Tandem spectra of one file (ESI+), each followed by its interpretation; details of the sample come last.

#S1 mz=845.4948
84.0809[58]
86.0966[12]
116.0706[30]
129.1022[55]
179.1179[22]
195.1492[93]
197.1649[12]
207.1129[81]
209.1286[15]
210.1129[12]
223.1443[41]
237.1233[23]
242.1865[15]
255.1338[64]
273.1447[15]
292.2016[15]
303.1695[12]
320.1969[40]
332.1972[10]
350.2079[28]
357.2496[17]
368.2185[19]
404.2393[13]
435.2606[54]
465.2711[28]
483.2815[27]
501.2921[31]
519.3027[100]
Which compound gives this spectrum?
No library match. No formula scored well. By mass alone: 129.1022 C6H13N2O+, 116.0706 C5H10NO2+, 86.0966 C5H12N+, 84.0809 C5H10N+. Observed at 2.2 min.

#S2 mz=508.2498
70.0655[45] "C4H8N+"
72.0811[53] "C4H10N+"
84.0810[14] "C5H10N+"
86.0966[100] "C5H12N+"
96.0444[24] "C5H6NO+"
114.0914[33] "C6H12NO+"
116.0708[14] "C5H10NO2+"
118.0864[17] "C5H12NO2+"
120.0810[18] "C8H10N+"
128.1073[17] "C7H14NO+"
144.0810[29] "C10H10N+"
164.1071[46] "C10H14NO+"
194.1175[20] "C11H16NO2+"
196.1331[15] "C11H18NO2+"
212.1284[22] "C11H18NO3+"
227.1759[21] "C12H23N2O2+"
229.1183[16] "C10H17N2O4+"
230.1390[46] "C11H20NO4+"
263.0660[17] "C12H11N2O5+"
263.1399[15] "C14H19N2O3+"
279.1335[32] "C14H19N2O4+"
307.1277[30]
311.1228[26]
319.1293[18]
347.1091[24] "C13H19N2O9+ (loss of C8H19NO2)"
424.2074[81] "C20H30N3O7+ (loss of CH8O4)"
436.2089[27] "C21H30N3O7+ (loss of H8O4)"
454.2190[22] "C21H32N3O8+ (loss of 3 H2O)"
Annotation?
Likely formula C21H37N3O11 ([M+H]+, ion C21H38N3O11+). This scan alone may not settle the call. (p = 0.83). Observed at 2.3 min.

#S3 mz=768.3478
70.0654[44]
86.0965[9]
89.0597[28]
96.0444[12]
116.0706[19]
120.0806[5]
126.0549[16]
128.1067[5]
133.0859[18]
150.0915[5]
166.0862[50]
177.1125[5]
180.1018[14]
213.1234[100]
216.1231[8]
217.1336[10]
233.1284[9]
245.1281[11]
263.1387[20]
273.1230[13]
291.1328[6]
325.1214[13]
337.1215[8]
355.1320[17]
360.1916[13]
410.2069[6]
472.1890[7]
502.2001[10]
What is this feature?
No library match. No formula scored well. By mass alone: 133.0859 C6H13O3+, 126.0549 C6H8NO2+, 120.0806 C8H10N+, 116.0706 C5H10NO2+, 96.0444 C5H6NO+, 89.0597 C4H9O2+, 86.0965 C5H12N+, 70.0654 C4H8N+. Observed at 2.7 min.

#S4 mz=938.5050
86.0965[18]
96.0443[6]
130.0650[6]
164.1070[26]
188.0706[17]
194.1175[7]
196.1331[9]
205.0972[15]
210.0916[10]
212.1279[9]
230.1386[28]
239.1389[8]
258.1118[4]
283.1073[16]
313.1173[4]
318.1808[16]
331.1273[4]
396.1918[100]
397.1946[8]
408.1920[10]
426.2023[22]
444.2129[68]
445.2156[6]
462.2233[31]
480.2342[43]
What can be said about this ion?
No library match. No formula scored well. By mass alone: 164.1070 C10H14NO+, 130.0650 C9H8N+, 96.0443 C5H6NO+, 86.0965 C5H12N+. Observed at 2.8 min.

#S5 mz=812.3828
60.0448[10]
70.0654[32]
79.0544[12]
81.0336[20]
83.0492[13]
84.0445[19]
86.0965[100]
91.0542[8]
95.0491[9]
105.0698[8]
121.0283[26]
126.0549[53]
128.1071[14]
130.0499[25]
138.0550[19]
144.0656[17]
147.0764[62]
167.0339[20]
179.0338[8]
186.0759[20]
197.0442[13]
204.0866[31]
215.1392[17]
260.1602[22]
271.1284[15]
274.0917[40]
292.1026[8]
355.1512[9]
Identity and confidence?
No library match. No formula scored well. By mass alone: 147.0764 C5H11N2O3+, 144.0656 C6H10NO3+, 138.0550 C7H8NO2+, 130.0499 C5H8NO3+, 128.1071 C7H14NO+, 126.0549 C6H8NO2+, 105.0698 C8H9+, 95.0491 C6H7O+, 91.0542 C7H7+, 86.0965 C5H12N+, 84.0445 C4H6NO+, 83.0492 C5H7O+, 81.0336 C5H5O+, 79.0544 C6H7+, 70.0654 C4H8N+, 60.0448 C2H6NO+. Observed at 2.8 min.

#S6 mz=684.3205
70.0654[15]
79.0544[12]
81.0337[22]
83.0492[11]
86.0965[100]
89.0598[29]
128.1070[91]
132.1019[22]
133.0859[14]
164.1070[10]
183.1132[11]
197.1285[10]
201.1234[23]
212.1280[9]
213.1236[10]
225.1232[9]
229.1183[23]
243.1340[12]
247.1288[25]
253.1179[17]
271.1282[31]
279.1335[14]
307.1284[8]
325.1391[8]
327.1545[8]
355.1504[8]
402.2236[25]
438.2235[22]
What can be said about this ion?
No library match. Candidate ion formulas, none certain: C28H50N3O16+ 0.12. By mass alone: 164.1070 C10H14NO+, 133.0859 C6H13O3+, 132.1019 C6H14NO2+, 128.1070 C7H14NO+, 89.0598 C4H9O2+, 86.0965 C5H12N+, 83.0492 C5H7O+, 81.0337 C5H5O+, 79.0544 C6H7+, 70.0654 C4H8N+. Observed at 3.0 min.

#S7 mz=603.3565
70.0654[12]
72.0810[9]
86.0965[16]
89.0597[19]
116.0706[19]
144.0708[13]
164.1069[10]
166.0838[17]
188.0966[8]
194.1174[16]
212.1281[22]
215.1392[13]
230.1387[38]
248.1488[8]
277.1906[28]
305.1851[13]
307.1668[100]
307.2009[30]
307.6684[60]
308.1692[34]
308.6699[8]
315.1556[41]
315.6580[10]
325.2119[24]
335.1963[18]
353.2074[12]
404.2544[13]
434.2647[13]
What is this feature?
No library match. No formula scored well. By mass alone: 164.1069 C10H14NO+, 116.0706 C5H10NO2+, 89.0597 C4H9O2+, 86.0965 C5H12N+, 72.0810 C4H10N+, 70.0654 C4H8N+. Observed at 3.0 min.

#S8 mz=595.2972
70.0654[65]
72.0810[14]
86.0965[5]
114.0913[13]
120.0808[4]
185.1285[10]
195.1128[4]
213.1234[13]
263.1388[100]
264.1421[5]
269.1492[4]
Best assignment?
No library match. No formula scored well. By mass alone: 114.0913 C6H12NO+, 72.0810 C4H10N+, 70.0654 C4H8N+. Observed at 3.2 min.

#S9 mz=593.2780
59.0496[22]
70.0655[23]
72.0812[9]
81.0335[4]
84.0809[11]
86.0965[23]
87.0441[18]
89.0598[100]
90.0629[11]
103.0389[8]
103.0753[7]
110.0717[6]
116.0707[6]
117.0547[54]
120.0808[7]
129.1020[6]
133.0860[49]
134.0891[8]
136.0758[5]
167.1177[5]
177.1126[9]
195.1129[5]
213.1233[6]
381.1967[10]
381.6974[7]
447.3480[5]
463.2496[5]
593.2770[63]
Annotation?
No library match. No formula scored well. By mass alone: 133.0860 C6H13O3+, 120.0808 C8H10N+, 117.0547 C5H9O3+, 116.0707 C5H10NO2+, 103.0753 C5H11O2+, 103.0389 C4H7O3+, 89.0598 C4H9O2+, 87.0441 C4H7O2+, 86.0965 C5H12N+, 84.0809 C5H10N+, 72.0812 C4H10N+, 70.0655 C4H8N+, 59.0496 C3H7O+. Observed at 3.3 min.

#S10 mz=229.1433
67.0546[7] "C5H7+ (loss of C7H14O4)"
69.0702[6] "C5H9+ (loss of C7H12O4)"
81.0700[28] "C6H9+ (loss of C6H12O4)"
86.0965[4]
91.0542[11] "C7H7+ (loss of C5H14O4)"
93.0698[5] "C7H9+ (loss of C5H12O4)"
95.0855[4] "C7H11+ (loss of C5H10O4)"
97.0648[7] "C6H9O+ (loss of C6H12O3)"
105.0699[18] "C8H9+ (loss of C4H12O4)"
107.0855[8] "C8H11+ (loss of C4H10O4)"
109.0648[5] "C7H9O+ (loss of C5H12O3)"
119.0855[16] "C9H11+ (loss of C3H10O4)"
121.1012[14]
123.1168[21] "C9H15+ (loss of C3H6O4)"
133.1011[8] "C10H13+ (loss of C2H8O4)"
147.1168[100] "C11H15+ (loss of CH6O4)"
148.1201[4]
157.1013[19] "C12H13+ (loss of H8O4)"
165.1274[45] "C11H17O+ (loss of CH2O2 + H2O)"
175.1117[24] "C12H15O+ (loss of 3 H2O)"
193.1222[12] "C12H17O2+ (loss of 2 H2O)"
211.1326[6] "C12H19O3+ (loss of H2O)"
223.0759[9]
229.1435[86] "precursor"
What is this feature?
Likely the lipid FA 12:2;O2 (C12H20O4, [M+H]+). (p = 0.75). Observed at 3.3 min.

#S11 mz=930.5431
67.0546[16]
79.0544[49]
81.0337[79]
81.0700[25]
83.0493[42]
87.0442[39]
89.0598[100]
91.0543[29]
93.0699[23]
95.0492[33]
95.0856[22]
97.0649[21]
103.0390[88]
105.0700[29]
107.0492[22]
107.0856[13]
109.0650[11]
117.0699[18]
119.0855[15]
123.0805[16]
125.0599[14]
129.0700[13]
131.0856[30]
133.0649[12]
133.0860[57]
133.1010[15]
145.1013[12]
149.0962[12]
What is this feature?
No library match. No formula scored well. By mass alone: 149.0962 C10H13O+, 145.1013 C11H13+, 133.1010 C10H13+, 133.0860 C6H13O3+, 131.0856 C10H11+, 129.0700 C10H9+, 125.0599 C7H9O2+, 123.0805 C8H11O+, 119.0855 C9H11+, 117.0699 C9H9+, 109.0650 C7H9O+, 107.0856 C8H11+, 107.0492 C7H7O+, 105.0700 C8H9+, 103.0390 C4H7O3+, 97.0649 C6H9O+, 95.0856 C7H11+, 95.0492 C6H7O+, 93.0699 C7H9+, 91.0543 C7H7+, 89.0598 C4H9O2+, 87.0442 C4H7O2+, 83.0493 C5H7O+, 81.0700 C6H9+, 81.0337 C5H5O+, 79.0544 C6H7+, 67.0546 C5H7+. Observed at 3.5 min.

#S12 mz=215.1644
55.0547[11] "C4H7+ (loss of C8H16O3)"
67.0545[11] "C5H7+ (loss of C7H16O3)"
69.0701[12] "C5H9+ (loss of C7H14O3)"
71.0494[5] "C4H7O+ (loss of C8H16O2)"
79.0543[5] "C6H7+ (loss of C6H16O3)"
81.0700[42] "C6H9+ (loss of C6H14O3)"
83.0492[5] "C5H7O+ (loss of C7H16O2)"
83.0856[13] "C6H11+ (loss of C6H12O3)"
85.0648[4] "C5H9O+ (loss of C7H14O2)"
91.0542[10] "C7H7+ (loss of C5H16O3)"
93.0699[13] "C7H9+ (loss of C5H14O3)"
95.0855[64] "C7H11+ (loss of C5H12O3)"
97.0647[6] "C6H9O+ (loss of C6H14O2)"
97.1011[9] "C7H13+ (loss of C5H10O3)"
105.0698[19] "C8H9+ (loss of C4H14O3)"
107.0855[9] "C8H11+ (loss of C4H12O3)"
109.0648[5] "C7H9O+ (loss of C5H14O2)"
109.1011[6] "C8H13+ (loss of C4H10O3)"
119.0855[40] "C9H11+ (loss of C3H12O3)"
121.1011[15]
123.0803[10]
133.1011[26] "C10H13+ (loss of C2H10O3)"
135.1167[25] "C10H15+ (loss of C2H8O3)"
137.0962[4] "C9H13O+ (loss of C3H10O2)"
137.1324[28] "C10H17+ (loss of C2H6O3)"
161.1324[100] "C12H17+ (loss of 3 H2O)"
162.1358[4]
179.1429[50] "C12H19O+ (loss of 2 H2O)"
Identity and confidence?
Likely formula C12H22O3 ([M+H]+, ion C12H23O3+). (p = 0.86). Observed at 3.7 min.

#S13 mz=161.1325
55.0547[4] "C4H7+ (loss of C8H10)"
56.9652[6]
57.0704[7] "C4H9+ (loss of C8H8)"
67.0546[7] "C5H7+ (loss of C7H10)"
69.0702[7] "C5H9+ (loss of C7H8)"
79.0544[6] "C6H7+ (loss of C6H10)"
81.0701[12] "C6H9+ (loss of C6H8)"
84.9598[14]
91.0542[29] "C7H7+ (loss of C5H10)"
93.0699[10] "C7H9+ (loss of C5H8)"
95.0856[6] "C7H11+ (loss of C5H6)"
97.0075[4]
105.0699[41] "C8H9+ (loss of C4H8)"
119.0856[77] "C9H11+ (loss of C3H6)"
120.0236[3]
120.0885[3]
130.0465[4]
133.1012[49] "C10H13+ (loss of C2H4)"
138.0342[80]
139.0515[9]
161.1326[100] "precursor"
Which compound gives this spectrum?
Composition C12H17+; not identified further. May be an in-source fragment. (p = 1.00). Observed at 3.7 min.

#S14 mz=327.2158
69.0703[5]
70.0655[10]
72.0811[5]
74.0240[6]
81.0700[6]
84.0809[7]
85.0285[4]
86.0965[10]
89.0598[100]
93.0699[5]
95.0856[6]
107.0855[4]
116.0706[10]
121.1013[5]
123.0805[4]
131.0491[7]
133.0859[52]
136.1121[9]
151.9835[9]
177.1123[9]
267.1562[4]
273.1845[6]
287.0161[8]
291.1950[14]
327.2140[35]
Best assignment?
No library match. No formula scored well. Losses from the precursor: 2 H2O to 291.1950. By mass alone: 136.1121 C9H14N+, 133.0859 C6H13O3+, 116.0706 C5H10NO2+, 95.0856 C7H11+, 93.0699 C7H9+, 89.0598 C4H9O2+, 86.0965 C5H12N+, 84.0809 C5H10N+, 81.0700 C6H9+, 74.0240 C2H4NO2+, 72.0811 C4H10N+, 70.0655 C4H8N+. Observed at 3.7 min.

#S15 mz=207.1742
67.0546[9] "C5H7+ (loss of C9H16O)"
69.0702[4] "C5H9+ (loss of C9H14O)"
81.0701[12] "C6H9+ (loss of C8H14O)"
84.9598[17]
85.0649[5] "C5H9O+ (loss of C9H14)"
91.0542[7] "C7H7+ (loss of C7H16O)"
93.0700[9] "C7H9+ (loss of C7H14O)"
95.0855[14] "C7H11+ (loss of C7H12O)"
105.0700[7] "C8H9+ (loss of C6H14O)"
107.0855[12] "C8H11+ (loss of C6H12O)"
109.1013[14] "C8H13+ (loss of C6H10O)"
119.0855[14] "C9H11+ (loss of C5H12O)"
121.1013[8]
123.1168[10] "C9H15+ (loss of C5H8O)"
125.9863[5]
133.1012[20] "C10H13+ (loss of C4H10O)"
135.1169[6] "C10H15+ (loss of C4H8O)"
137.0962[4] "C9H13O+ (loss of C5H10)"
143.9968[5]
147.1168[11] "C11H15+ (loss of C3H8O)"
149.1327[5] "C11H17+ (loss of C3H6O)"
161.1326[5] "C12H17+ (loss of C2H6O)"
163.1483[7] "C12H19+ (loss of C2H4O)"
174.9850[22]
184.9694[100]
189.1638[48] "C14H21+ (loss of H2O)"
207.1743[40] "precursor"
What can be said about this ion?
Composition C14H23O+; not identified further. May be an in-source fragment. (p = 0.92). Observed at 4.2 min.

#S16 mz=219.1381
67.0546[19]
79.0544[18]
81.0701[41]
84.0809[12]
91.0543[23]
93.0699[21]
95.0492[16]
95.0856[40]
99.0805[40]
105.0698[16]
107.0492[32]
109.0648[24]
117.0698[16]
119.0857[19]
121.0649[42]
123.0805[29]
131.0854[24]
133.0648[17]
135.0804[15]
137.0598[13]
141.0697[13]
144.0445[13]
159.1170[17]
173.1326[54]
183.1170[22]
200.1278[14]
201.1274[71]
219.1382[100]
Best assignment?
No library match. No formula scored well. Losses from the precursor: H2O to 201.1274, 2 H2O to 183.1170, CH2O2 to 173.1326, C2H4O2 to 159.1170. By mass alone: 173.1326 C13H17+, 159.1170 C12H15+, 135.0804 C9H11O+, 131.0854 C10H11+, 123.0805 C8H11O+, 121.0649 C8H9O+, 119.0857 C9H11+, 117.0698 C9H9+, 109.0648 C7H9O+, 107.0492 C7H7O+, 105.0698 C8H9+, 99.0805 C6H11O+, 95.0856 C7H11+, 95.0492 C6H7O+, 93.0699 C7H9+, 91.0543 C7H7+, 84.0809 C5H10N+, 81.0701 C6H9+, 79.0544 C6H7+, 67.0546 C5H7+. Observed at 4.2 min.

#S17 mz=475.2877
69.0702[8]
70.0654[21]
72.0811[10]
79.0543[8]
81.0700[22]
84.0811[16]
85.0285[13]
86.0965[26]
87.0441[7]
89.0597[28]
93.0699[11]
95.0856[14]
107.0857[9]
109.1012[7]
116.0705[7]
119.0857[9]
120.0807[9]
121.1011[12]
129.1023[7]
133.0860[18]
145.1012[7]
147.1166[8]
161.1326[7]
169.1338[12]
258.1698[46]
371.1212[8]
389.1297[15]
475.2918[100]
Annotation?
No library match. No formula scored well. By mass alone: 169.1338 C9H17N2O+, 161.1326 C12H17+, 147.1166 C11H15+, 145.1012 C11H13+, 133.0860 C6H13O3+, 129.1023 C6H13N2O+, 120.0807 C8H10N+, 119.0857 C9H11+, 116.0705 C5H10NO2+, 109.1012 C8H13+, 107.0857 C8H11+, 95.0856 C7H11+, 93.0699 C7H9+, 89.0597 C4H9O2+, 87.0441 C4H7O2+, 86.0965 C5H12N+, 85.0285 C4H5O2+, 84.0811 C5H10N+, 81.0700 C6H9+, 79.0543 C6H7+, 72.0811 C4H10N+, 70.0654 C4H8N+, 69.0702 C5H9+. Observed at 4.4 min.

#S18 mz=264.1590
81.0700[18] "C6H9+ (loss of C9H13NO3)"
120.0808[100] "C8H10N+ (loss of C7H12O3)"
166.0864[70] "C9H12NO2+ (loss of C6H10O)"
231.1143[8]
240.1195[6]
Identity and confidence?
[M+H]+ of C15H21NO3; a weak lead is 2-(4-methylpentanoylamino)-3-phenylpropanoic acid, CC(C)CCC(=O)NC(Cc1ccccc1)C(=O)O or something close to it. (p = 0.51). Observed at 4.5 min.
Possible structures for C15H21NO3 [M+H]+ (probability): 10% Phe-C6:0, CCCCCC(=O)NC(Cc1ccccc1)C(=O)O | 7% 2-(4-methylpentanoylamino)-3-phenylpropanoic acid, CC(C)CCC(=O)NC(Cc1ccccc1)C(=O)O | 83% not listed

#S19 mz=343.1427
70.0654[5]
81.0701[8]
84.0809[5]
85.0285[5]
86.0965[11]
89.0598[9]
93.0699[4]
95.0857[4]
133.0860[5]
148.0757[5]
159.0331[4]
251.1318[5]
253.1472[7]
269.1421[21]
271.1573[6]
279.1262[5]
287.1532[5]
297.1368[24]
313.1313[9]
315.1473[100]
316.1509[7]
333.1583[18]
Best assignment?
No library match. Candidate ion formulas, none certain: C14H23N4O4S+ 0.23. Losses from the precursor: CO to 315.1473, CH2O2 to 297.1368, C2H2O3 to 269.1421. By mass alone: 133.0860 C6H13O3+, 89.0598 C4H9O2+, 86.0965 C5H12N+, 85.0285 C4H5O2+, 84.0809 C5H10N+, 81.0701 C6H9+. Observed at 4.5 min.

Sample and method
Source: Homo sapiens
Instrument: Q Exactive
Study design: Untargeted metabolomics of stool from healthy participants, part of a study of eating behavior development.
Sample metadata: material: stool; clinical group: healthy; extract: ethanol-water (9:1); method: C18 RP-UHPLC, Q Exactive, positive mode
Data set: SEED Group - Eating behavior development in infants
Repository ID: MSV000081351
